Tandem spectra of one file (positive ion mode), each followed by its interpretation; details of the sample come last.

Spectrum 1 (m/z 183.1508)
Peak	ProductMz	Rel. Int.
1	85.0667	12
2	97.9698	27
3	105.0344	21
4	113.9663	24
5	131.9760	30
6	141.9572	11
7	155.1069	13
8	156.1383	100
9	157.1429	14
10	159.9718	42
C10H19N2O+; most likely C10H18N2O as [M+H]+. No structure assigned. Much of the strong signal is not assigned to this ion. Eluted at 3.9 min.

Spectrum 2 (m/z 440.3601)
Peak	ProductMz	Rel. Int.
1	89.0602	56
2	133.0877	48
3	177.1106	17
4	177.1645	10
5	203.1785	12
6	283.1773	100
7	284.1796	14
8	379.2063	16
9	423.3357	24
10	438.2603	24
Small ions: 89.0602 C4H9O2+. Eluted at 4.1 min.

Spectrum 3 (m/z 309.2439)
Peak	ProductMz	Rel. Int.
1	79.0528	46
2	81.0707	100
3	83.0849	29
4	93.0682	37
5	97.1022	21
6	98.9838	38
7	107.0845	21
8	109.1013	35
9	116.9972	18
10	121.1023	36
Ion formula C19H33O3+; adduct and structure open. This scan alone may not settle the call. Eluted at 4.3 min.

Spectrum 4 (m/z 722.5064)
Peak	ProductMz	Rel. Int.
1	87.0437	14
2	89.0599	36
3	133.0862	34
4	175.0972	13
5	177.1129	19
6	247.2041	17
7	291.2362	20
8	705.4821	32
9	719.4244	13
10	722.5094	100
Tentative composition C37H72NO12+. Class: Phenol ethers. Eluted at 4.6 min.

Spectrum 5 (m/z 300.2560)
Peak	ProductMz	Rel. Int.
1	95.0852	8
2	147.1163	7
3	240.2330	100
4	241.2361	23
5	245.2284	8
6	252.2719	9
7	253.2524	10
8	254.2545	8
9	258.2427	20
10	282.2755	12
Small ions: 95.0852 C7H11+. Eluted at 5.1 min.

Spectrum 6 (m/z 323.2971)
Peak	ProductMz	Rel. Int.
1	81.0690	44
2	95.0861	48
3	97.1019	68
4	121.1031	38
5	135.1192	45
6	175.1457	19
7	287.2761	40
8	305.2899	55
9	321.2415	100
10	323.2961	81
Precursor loses 2 H2O to 287.2761. Small ions: 97.1019 C7H13+, 95.0861 C7H11+. Eluted at 5.2 min.

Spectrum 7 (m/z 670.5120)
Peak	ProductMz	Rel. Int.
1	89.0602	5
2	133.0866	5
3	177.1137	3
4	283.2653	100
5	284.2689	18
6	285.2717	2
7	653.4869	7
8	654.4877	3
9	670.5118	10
C34H72NO11+; most likely C34H68O11 as [M+NH4]+. No structure assigned. Eluted at 5.8 min.

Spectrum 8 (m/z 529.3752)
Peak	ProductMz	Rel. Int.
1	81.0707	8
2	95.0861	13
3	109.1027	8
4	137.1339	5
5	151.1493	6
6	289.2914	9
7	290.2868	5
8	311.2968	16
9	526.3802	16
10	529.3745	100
Small ions: 95.0861 C7H11+, 81.0707 C6H9+. Eluted at 6.1 min.

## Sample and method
Organism: Homo sapiens
Acquired on: maXis
This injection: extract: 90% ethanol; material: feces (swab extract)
Title: AMG 500 09202016
Keywords: Fecal, American Gut, Vegetarian, Carnivore
